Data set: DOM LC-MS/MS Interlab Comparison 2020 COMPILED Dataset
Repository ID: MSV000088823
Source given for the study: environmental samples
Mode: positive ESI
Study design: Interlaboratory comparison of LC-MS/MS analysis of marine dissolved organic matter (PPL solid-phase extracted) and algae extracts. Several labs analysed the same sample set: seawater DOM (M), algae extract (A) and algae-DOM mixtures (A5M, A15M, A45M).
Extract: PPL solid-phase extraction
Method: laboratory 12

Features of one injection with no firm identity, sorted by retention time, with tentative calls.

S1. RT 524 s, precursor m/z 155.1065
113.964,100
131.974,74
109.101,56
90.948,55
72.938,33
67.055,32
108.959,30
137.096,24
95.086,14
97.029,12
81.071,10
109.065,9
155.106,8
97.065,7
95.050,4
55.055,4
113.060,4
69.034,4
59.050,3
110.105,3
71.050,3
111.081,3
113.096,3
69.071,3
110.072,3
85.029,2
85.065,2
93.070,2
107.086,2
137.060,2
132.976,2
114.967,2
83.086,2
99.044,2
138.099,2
Likely formula C9H14O2 ([M+H]+, ion C9H15O2+). Much of the strong signal is not assigned to this ion.

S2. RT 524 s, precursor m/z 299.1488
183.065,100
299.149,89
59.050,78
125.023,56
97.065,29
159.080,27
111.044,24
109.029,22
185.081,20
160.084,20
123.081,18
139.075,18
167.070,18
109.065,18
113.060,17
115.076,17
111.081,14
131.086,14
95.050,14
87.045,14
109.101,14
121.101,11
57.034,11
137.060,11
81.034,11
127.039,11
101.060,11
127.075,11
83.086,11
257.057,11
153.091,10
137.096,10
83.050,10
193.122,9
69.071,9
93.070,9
Likely formula C15H22O6 ([M+H]+, ion C15H23O6+). A better scan would help confirm this.
Peak formulas, by exact mass: 57.034: C3H5O+ | 59.050: C3H7O+ | 69.071: C5H9+ | 81.034: C5H5O+ | 83.050: C5H7O+ | 83.086: C6H11+ | 87.045: C4H7O2+ | 93.070: C7H9+ | 95.050: C6H7O+ | 97.065: C6H9O+ | 101.060: C5H9O2+ | 109.029: C6H5O2+ | 109.065: C7H9O+ | 109.101: C8H13+ | 111.044: C6H7O2+ | 111.081: C7H11O+ | 113.060: C6H9O2+ | 115.076: C6H11O2+ | 125.023: C6H5O3+ | 127.039: C6H7O3+ | 127.075: C7H11O2+ | 131.086: C10H11+ | 137.060: C8H9O2+ | 139.075: C8H11O2+ | 153.091: C9H13O2+ | 159.080: C11H11O+ | 167.070: C9H11O3+ | 183.065: C9H11O4+ | 185.081: C9H13O4+ | 193.122: C12H17O2+ | 299.149: C15H23O6+ (precursor)

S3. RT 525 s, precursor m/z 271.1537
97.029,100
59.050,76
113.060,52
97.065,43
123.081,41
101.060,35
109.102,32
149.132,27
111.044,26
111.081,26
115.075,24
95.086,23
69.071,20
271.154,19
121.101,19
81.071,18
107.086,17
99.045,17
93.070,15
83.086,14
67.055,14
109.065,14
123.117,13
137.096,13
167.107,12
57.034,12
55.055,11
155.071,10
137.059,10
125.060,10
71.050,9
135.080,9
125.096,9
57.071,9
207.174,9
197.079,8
Likely formula C14H22O5 ([M+H]+, ion C14H23O5+). A better scan would help confirm this.
Chance of each structure for C14H22O5 [M+H]+: dimethyl 4-oxododec-2-enedioate, COC(=O)C=CC(=O)CCCCCCCC(=O)OC 0.22 | not listed 0.78
Peak formulas, by exact mass: 55.055: C4H7+ | 57.034: C3H5O+ | 57.071: C4H9+ | 59.050: C3H7O+ | 67.055: C5H7+ | 69.071: C5H9+ | 71.050: C4H7O+ | 81.071: C6H9+ | 83.086: C6H11+ | 93.070: C7H9+ | 95.086: C7H11+ | 97.029: C5H5O2+ | 97.065: C6H9O+ | 99.045: C5H7O2+ | 101.060: C5H9O2+ | 107.086: C8H11+ | 109.065: C7H9O+ | 109.102: C8H13+ | 111.044: C6H7O2+ | 111.081: C7H11O+ | 113.060: C6H9O2+ | 115.075: C6H11O2+ | 125.060: C7H9O2+ | 135.080: C9H11O+ | 137.059: C8H9O2+ | 149.132: C11H17+ | 155.071: C8H11O3+ | 167.107: C10H15O2+ | 271.154: C14H23O5+ (precursor)

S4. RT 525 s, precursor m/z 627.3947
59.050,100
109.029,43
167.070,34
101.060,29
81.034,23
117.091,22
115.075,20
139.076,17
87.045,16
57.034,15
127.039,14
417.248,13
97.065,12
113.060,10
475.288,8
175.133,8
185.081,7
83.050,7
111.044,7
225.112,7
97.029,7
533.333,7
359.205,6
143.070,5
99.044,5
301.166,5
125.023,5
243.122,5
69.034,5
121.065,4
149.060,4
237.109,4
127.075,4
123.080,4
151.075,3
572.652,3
By mass alone: 87.045 C4H7O2+, 59.050 C3H7O+, 57.034 C3H5O+. Formula: undetermined. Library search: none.

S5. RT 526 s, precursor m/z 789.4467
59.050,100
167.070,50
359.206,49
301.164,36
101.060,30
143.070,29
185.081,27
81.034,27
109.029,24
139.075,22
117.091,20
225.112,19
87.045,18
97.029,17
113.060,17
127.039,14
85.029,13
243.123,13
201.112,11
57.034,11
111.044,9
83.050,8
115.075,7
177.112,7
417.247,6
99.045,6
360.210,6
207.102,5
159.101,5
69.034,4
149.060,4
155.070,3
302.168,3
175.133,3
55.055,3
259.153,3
By mass alone: 87.045 C4H7O2+, 59.050 C3H7O+, 57.034 C3H5O+. Formula: undetermined. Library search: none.

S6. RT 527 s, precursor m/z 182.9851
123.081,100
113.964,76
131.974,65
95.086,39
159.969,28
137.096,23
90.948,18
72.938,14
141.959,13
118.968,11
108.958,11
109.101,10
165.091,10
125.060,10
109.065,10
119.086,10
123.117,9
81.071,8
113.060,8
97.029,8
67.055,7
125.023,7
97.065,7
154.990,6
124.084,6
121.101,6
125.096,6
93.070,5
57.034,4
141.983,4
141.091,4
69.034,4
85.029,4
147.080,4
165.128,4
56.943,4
Likely inorganic or metal-containing ion.

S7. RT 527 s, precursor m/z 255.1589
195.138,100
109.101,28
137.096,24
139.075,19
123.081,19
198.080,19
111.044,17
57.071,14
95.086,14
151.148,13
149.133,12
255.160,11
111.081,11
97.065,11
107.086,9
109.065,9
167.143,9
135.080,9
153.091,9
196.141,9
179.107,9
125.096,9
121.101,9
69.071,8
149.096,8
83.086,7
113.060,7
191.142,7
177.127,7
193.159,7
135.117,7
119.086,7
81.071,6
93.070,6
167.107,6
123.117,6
Likely formula C14H22O4 ([M+H]+, ion C14H23O4+).
Peak formulas, by exact mass: 57.071: C4H9+ | 69.071: C5H9+ | 81.071: C6H9+ | 83.086: C6H11+ | 93.070: C7H9+ | 95.086: C7H11+ | 97.065: C6H9O+ | 107.086: C8H11+ | 109.065: C7H9O+ | 109.101: C8H13+ | 111.044: C6H7O2+ | 111.081: C7H11O+ | 113.060: C6H9O2+ | 119.086: C9H11+ | 135.080: C9H11O+ | 139.075: C8H11O2+ | 149.096: C10H13O+ | 149.133: C11H17+ | 151.148: C11H19+ | 153.091: C9H13O2+ | 167.107: C10H15O2+ (C4H8O2 lost) | 167.143: C11H19O+ (C3H4O3 lost) | 177.127: C12H17O+ (C2H6O3 lost) | 179.107: C11H15O2+ (C3H8O2 lost) | 191.142: C13H19O+ (CH2O2 + H2O lost) | 193.159: C13H21O+ (CH2O3 lost) | 195.138: C12H19O2+ (C2H4O2 lost) | 255.160: C14H23O4+ (precursor)

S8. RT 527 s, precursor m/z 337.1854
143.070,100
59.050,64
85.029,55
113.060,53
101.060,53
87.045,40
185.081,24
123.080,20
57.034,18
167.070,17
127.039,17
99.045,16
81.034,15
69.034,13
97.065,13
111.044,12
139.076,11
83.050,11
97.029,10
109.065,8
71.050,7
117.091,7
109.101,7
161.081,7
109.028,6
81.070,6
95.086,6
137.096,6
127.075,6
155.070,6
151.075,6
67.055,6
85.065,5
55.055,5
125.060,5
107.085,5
Likely formula C15H28O8 ([M+H]+, ion C15H29O8+).
Peak formulas, by exact mass: 55.055: C4H7+ | 57.034: C3H5O+ | 59.050: C3H7O+ | 67.055: C5H7+ | 69.034: C4H5O+ | 71.050: C4H7O+ | 81.034: C5H5O+ | 81.070: C6H9+ | 83.050: C5H7O+ | 85.029: C4H5O2+ | 85.065: C5H9O+ | 87.045: C4H7O2+ | 95.086: C7H11+ | 97.029: C5H5O2+ | 97.065: C6H9O+ | 99.045: C5H7O2+ | 101.060: C5H9O2+ | 107.085: C8H11+ | 109.028: C6H5O2+ | 109.065: C7H9O+ | 109.101: C8H13+ | 111.044: C6H7O2+ | 113.060: C6H9O2+ | 117.091: C6H13O2+ | 125.060: C7H9O2+ | 127.039: C6H7O3+ | 127.075: C7H11O2+ | 139.076: C8H11O2+ | 143.070: C7H11O3+ | 151.075: C9H11O2+ | 155.070: C8H11O3+ | 161.081: C7H13O4+ | 167.070: C9H11O3+ | 185.081: C9H13O4+
